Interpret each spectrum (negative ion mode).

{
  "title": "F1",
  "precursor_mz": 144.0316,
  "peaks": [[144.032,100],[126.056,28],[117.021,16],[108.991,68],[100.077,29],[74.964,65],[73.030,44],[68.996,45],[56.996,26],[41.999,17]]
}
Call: Best ion formula, uncertain: C6H2N5-. This spectrum alone may not be enough to confirm it. Much of the strong signal is not assigned to this ion. tR 7.5 min. Collision energy 30.

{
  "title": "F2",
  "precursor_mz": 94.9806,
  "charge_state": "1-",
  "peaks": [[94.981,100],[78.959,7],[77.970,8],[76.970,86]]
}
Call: Reads as inorganic or metal-containing ion. Confidence 0.80. tR 7.5 min. Collision energy 30.

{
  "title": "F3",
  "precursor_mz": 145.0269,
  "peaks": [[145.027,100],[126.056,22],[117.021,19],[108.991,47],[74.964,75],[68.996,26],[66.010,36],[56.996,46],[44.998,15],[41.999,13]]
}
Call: Not annotated. The spectrum may be mixed. tR 7.5 min. Collision energy 30.

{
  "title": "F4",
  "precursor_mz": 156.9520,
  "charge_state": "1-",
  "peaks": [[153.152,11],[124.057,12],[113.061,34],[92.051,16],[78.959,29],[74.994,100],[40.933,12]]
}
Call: Reads as inorganic or metal-containing ion. This scan alone may not settle the call. Confidence 0.78. The spectrum may be mixed. tR 7.5 min. Collision energy 30.

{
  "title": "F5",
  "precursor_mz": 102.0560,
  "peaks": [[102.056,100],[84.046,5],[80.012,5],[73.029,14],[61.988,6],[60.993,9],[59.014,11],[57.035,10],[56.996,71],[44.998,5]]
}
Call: Ion C4H8NO2-, likely [M-H]- of C4H9NO2; structure open. tR 7.5 min. Collision energy 30.

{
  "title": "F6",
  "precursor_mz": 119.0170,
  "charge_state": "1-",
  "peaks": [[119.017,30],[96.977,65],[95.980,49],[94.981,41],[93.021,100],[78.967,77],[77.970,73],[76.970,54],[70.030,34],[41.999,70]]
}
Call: Mass differences fit C3H6 to 76.970. tR 7.5 min. Collision energy 30.

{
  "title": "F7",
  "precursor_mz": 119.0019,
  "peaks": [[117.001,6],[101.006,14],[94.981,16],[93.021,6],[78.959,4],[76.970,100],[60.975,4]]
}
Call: Reads as inorganic or metal-containing ion. Confidence 0.80. The spectrum may be mixed. tR 7.5 min. Collision energy 30.

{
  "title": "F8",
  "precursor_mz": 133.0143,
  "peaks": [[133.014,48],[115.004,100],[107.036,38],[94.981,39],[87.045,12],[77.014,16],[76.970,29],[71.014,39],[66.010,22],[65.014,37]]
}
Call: The ion is C4H5O5-. The spectrum may be mixed. tR 7.5 min. Collision energy 30.

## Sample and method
MS platform: Thermo Orbitrap Exploris 120
Run details: run type: pooled QC; material: Tumor cells; chromatography: HILIC; ACQUITY UPLC BEH Amide (150 x 2.1 mm, 1.7 μm)
Study: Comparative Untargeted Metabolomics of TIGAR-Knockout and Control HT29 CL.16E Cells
